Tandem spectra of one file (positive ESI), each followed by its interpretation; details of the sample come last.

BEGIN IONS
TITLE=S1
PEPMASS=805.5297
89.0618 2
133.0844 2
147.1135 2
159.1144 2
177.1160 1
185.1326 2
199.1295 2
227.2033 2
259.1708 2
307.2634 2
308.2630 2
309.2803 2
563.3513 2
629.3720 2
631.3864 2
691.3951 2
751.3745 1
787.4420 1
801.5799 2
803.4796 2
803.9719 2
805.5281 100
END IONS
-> Ion formula probably C42H77O14+. It comes off at 6.6 min.

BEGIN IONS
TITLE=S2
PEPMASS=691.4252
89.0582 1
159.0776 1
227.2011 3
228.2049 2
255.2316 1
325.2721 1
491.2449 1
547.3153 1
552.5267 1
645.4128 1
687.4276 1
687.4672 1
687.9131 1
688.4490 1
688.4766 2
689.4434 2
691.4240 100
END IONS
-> Ion formula probably C33H64NaO13+. This ion alone may not settle the call. It comes off at 6.6 min.

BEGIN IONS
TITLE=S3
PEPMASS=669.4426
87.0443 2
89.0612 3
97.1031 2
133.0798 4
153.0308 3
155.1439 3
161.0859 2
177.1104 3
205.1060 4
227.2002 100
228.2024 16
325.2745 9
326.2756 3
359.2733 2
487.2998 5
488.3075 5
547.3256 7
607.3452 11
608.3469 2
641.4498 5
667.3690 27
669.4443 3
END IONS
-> Ion C33H65O13+, likely [M+H]+ of C33H64O13; structure open. It comes off at 6.6 min.
Peak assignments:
- 669.4443 = precursor
- 641.4498 = C32H65O12+ (CO lost)
- 325.2745 = C20H37O3+
- 227.2002 = C14H27O2+
- 205.1060 = C9H17O5+
Possible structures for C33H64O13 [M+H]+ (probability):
- 0.34 CCCCCCCCCCCC(=O)OCCOCCOCCOCCOCCOCCOCCOCCOCCOCCC(=O)O
- 0.23 CCCCCCCCCCCC(=O)OCCOCCOCCOCCOCCOCCOCCOCCOCCOCC(=O)OC
- 0.43 something else

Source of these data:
Sample origin: Homo sapiens
Mass spectrometer: maXis impact HD
Method: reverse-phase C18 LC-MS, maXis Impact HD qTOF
Material: stool (fecal swab)
Extract: 90% ethanol-water
Study: American Gut Phase 1 - Metabolomics
